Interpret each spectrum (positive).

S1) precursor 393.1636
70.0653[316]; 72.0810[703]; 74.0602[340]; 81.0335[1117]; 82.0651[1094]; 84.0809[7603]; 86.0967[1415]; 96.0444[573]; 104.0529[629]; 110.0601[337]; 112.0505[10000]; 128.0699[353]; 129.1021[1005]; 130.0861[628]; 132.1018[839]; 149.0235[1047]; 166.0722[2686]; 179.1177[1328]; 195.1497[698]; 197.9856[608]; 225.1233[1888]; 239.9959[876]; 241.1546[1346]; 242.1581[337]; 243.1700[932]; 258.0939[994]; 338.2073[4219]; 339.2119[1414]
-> By mass alone: 132.1018 C6H14NO2+, 130.0861 C6H12NO2+, 129.1021 C6H13N2O+, 112.0505 C4H6N3O+, 96.0444 C5H6NO+, 86.0967 C5H12N+, 84.0809 C5H10N+, 82.0651 C5H8N+, 81.0335 C5H5O+, 72.0810 C4H10N+. Commonly read as 84.0809 (lysine or pipecolate immonium), though other structures fit. Retention time: 0.3 min.

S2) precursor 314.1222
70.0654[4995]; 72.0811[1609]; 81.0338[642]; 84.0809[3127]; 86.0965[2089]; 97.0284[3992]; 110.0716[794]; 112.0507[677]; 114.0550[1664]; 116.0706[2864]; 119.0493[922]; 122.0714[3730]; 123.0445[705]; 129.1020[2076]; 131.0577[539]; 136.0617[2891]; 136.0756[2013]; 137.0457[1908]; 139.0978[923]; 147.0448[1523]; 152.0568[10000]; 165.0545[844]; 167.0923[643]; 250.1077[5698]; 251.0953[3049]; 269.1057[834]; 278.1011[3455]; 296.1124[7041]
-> Ion formula probably C12H21NNaO7+. Another ion of the same compound would help confirm this. Retention time: 0.4 min.

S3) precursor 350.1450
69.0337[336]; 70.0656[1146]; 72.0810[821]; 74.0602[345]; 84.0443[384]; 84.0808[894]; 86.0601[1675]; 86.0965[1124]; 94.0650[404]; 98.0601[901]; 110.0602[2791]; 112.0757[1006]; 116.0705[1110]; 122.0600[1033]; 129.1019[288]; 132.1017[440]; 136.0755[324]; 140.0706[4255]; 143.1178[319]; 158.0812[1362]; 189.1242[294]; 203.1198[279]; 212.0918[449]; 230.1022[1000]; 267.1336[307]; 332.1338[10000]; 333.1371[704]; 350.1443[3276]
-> Ion formula probably C14H24NO9+. Retention time: 0.6 min.
Annotated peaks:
350.1443 C14H24NO9+ precursor
332.1338 C14H22NO8+ loss of H2O
230.1022 C10H16NO5+
212.0918 C10H14NO4+
158.0812 C7H12NO3+
140.0706 C7H10NO2+
132.1017 C6H14NO2+
122.0600 C7H8NO+
116.0705 C5H10NO2+
112.0757 C6H10NO+
110.0602 C6H8NO+
98.0601 C5H8NO+
94.0650 C6H8N+
86.0965 C5H12N+
86.0601 C4H8NO+
84.0808 C5H10N+
72.0810 C4H10N+
70.0656 C4H8N+

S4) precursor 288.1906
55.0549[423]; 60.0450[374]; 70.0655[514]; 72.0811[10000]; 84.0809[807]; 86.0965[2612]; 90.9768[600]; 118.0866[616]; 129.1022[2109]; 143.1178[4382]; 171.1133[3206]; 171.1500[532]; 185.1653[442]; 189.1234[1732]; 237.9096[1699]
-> Tentatively Val-Ala-Val, CC(NC(=O)C(N)C(C)C)C(=O)NC(C(=O)O)C(C)C or a related isomer (C13H25N3O4, [M+H]+). Class: Polypeptides. Retention time: 1.0 min.
Ranked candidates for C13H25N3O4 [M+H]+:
Val-Ala-Val, CC(NC(=O)C(N)C(C)C)C(=O)NC(C(=O)O)C(C)C: 0.52
none of these: 0.48
Annotated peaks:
189.1234 C8H17N2O3+ loss of C5H9NO
185.1653 C10H21N2O+
171.1500 C9H19N2O+
171.1133 C8H15N2O2+
143.1178 C7H15N2O+
129.1022 C6H13N2O+
118.0866 C5H12NO2+
86.0965 C5H12N+
84.0809 C5H10N+
72.0811 C4H10N+
70.0655 C4H8N+
55.0549 C4H7+

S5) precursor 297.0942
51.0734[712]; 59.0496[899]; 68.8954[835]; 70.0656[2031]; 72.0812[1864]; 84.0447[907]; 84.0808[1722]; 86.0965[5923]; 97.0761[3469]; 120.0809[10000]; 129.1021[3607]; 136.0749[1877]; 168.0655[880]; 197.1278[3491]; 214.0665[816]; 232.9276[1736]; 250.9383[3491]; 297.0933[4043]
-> Candidate ion formulas, none certain: C10H13N6O5+ 0.22. By mass alone: 168.0655 C8H10NO3+, 129.1021 C6H13N2O+, 120.0809 C8H10N+, 97.0761 C5H9N2+, 86.0965 C5H12N+, 84.0808 C5H10N+, 84.0447 C4H6NO+, 72.0812 C4H10N+, 70.0656 C4H8N+, 59.0496 C3H7O+. Commonly read as 120.0809 (phenylalanine immonium), 86.0965 (leucine or isoleucine immonium), 84.0808 (lysine or pipecolate immonium), though other structures fit. Retention time: 2.2 min.

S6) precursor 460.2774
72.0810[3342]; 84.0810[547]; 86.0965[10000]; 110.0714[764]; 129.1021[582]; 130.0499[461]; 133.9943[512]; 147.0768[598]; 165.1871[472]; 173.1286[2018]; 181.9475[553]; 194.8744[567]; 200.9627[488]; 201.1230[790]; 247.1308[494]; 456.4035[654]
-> Ion C20H38N5O7+, likely [M+H]+ of C20H37N5O7; structure open. This scan alone may not settle the call. Retention time: 2.2 min.
Annotated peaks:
201.1230 C9H17N2O3+
173.1286 C8H17N2O2+
147.0768 C5H11N2O3+
130.0499 C5H8NO3+
129.1021 C6H13N2O+
110.0714 C5H8N3+
86.0965 C5H12N+
84.0810 C5H10N+
72.0810 C4H10N+

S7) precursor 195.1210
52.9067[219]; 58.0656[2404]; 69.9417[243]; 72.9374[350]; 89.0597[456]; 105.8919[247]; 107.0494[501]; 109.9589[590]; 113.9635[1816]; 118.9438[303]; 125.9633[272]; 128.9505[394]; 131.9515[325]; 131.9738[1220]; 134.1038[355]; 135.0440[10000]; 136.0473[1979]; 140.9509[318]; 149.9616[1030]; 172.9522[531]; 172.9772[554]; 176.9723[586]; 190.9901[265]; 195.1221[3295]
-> Tentatively (4-carboxyphenyl)methyl-trimethylazanium, C[N+](C)(C)Cc1ccc(C(=O)O)cc1 (C11H16NO2, [M]+). What was isolated is the M+1 isotope of that ion. Retention time: 2.3 min.

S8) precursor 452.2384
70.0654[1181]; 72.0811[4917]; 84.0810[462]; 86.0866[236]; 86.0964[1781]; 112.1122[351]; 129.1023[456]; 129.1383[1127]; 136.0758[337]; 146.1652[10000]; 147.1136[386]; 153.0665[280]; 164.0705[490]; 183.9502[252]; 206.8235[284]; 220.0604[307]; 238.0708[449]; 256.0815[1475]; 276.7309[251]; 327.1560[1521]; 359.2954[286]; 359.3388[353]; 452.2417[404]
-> Candidate ion formulas, none certain: C22H34N3O7+ 0.51. Top candidate: [M+H]+ of C22H33N3O7. If C22H34N3O7+: fragment formulas: 327.1560 C15H23N2O6+, 256.0815 C11H14NO6+, 238.0708 C11H12NO5+, 164.0705 C9H10NO2+, 146.1652 C7H20N3+, 129.1383 C7H17N2+, 129.1023 C6H13N2O+, 86.0964 C5H12N+, 84.0810 C5H10N+, 72.0811 C4H10N+, 70.0654 C4H8N+. Retention time: 2.4 min.

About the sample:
Organism: Rattus norvegicus
Acquired on: maXis
Preparation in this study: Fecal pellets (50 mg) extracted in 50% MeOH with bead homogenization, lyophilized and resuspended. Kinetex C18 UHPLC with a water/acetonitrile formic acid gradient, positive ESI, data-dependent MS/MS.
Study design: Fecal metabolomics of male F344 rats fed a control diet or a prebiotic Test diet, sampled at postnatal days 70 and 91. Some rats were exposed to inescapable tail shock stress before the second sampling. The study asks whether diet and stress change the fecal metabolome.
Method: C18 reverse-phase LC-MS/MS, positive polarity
Material: feces
Project: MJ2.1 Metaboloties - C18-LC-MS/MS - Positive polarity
